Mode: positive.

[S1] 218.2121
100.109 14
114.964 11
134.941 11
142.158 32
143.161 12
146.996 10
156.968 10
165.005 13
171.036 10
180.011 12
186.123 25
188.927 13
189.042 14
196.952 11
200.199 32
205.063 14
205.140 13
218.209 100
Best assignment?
Tentative composition C12H28NO2+. Eluted at 3.1 min.

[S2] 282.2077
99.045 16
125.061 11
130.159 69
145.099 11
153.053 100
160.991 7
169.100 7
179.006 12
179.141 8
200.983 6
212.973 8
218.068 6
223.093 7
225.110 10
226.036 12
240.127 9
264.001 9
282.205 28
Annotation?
Tentative composition C16H28NO3+. Eluted at 4.6 min.
Fragment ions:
  99.045 C5H7O2+
  125.061 C7H9O2+
  130.159 C8H20N+
  153.053 C8H9O3+
  169.100 C13H13+
  179.141 C12H19O+
  282.205 precursor

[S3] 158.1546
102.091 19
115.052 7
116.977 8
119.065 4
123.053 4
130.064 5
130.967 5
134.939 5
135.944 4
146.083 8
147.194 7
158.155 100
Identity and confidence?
Tentative composition C9H20NO+. Eluted at 6.3 min.

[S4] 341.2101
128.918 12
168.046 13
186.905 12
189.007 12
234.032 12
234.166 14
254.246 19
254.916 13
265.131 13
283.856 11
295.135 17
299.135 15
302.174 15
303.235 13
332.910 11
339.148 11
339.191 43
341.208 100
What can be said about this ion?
The ion is C20H30NaO3+. This ion alone may not settle the call. Much of the strong signal is not assigned to this ion. Eluted at 8.1 min.

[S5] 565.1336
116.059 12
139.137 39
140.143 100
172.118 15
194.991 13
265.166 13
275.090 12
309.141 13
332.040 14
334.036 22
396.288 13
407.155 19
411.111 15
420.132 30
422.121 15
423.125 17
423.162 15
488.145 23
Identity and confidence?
Formula candidates: C24H25N2O14+ (87% of fragment height). Fragments with one fitting formula: 140.143 C9H18N+. Eluted at 8.3 min.

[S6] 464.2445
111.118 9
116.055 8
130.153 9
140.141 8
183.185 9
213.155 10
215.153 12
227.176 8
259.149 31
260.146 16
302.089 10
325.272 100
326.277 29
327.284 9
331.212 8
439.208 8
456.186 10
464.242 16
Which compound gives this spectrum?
Fragments with one fitting formula: 140.141 C9H18N+, 111.118 C8H15+. Eluted at 8.7 min.

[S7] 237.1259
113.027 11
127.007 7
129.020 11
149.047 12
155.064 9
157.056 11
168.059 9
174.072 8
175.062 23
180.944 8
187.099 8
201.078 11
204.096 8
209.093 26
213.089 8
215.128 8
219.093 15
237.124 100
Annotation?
Mass differences fit C2H4 to 209.093. Eluted at 9.3 min.

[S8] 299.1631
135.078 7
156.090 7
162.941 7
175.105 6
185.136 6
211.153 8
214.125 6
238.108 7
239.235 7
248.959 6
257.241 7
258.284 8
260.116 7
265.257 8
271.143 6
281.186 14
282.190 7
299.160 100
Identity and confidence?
Tentative composition C12H28O6P+. This spectrum alone may not be enough to confirm it. Eluted at 9.4 min.

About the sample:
Species: Veillonella sp. 6127
MS platform: maXis
Preparation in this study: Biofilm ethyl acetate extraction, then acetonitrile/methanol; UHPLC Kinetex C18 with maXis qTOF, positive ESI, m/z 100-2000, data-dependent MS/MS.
Material: biofilm extract
Study: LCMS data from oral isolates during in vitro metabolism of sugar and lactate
